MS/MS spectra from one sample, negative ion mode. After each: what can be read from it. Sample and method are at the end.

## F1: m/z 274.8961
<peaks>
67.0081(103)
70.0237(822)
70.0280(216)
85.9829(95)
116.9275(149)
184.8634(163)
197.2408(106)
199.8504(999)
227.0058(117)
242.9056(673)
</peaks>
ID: Likely inorganic or metal-containing ion. (p = 0.80). RT = 320 s CE 21.5.

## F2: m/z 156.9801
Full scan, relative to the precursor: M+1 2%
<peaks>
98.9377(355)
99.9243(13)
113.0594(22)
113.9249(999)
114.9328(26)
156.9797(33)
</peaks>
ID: Likely inorganic or metal-containing ion. (p = 0.80). RT = 320 s CE 21.5.

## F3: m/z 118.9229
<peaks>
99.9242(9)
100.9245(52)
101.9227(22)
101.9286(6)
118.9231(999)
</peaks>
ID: Likely inorganic or metal-containing ion. (p = 0.80). RT = 320 s CE 21.5.

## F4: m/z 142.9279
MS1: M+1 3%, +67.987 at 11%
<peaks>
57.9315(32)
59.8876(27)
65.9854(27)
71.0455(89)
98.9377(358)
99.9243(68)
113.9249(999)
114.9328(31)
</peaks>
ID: Likely inorganic or metal-containing ion. (p = 0.80). RT = 320 s CE 21.5.

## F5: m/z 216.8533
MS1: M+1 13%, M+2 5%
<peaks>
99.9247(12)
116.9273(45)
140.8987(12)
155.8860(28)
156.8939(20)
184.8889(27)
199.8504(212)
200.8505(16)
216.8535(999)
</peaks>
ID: Likely inorganic or metal-containing ion. (p = 0.80). RT = 321 s CE 21.5.

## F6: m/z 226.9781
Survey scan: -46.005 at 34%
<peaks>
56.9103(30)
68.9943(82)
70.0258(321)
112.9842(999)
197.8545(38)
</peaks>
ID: Likely inorganic or metal-containing ion. This scan alone may not settle the call. (p = 0.78). RT = 321 s CE 21.5.

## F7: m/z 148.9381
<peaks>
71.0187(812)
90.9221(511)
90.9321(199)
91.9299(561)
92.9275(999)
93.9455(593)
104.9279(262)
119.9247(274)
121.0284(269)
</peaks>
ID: Likely inorganic or metal-containing ion. (p = 0.80) The spectrum may be mixed. RT = 321 s CE 21.5.

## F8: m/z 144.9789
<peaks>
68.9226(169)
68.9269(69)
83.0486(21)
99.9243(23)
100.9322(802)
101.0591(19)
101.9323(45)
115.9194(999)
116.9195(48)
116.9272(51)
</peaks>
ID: Likely inorganic or metal-containing ion. (p = 0.80) The spectrum may be mixed. RT = 321 s CE 21.5.

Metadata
Organism or sample type: Solanum lycopersicum
Instrument: Thermo Q Exactive Plus Orbitrap
Study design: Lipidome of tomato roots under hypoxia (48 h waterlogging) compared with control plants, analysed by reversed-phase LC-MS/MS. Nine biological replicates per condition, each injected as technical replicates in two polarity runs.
Method: C30 reversed phase, negative mode
Extract: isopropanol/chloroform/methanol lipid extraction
Material: roots
Treatment: control (no waterlogging)
Strain: Moneymaker
Study: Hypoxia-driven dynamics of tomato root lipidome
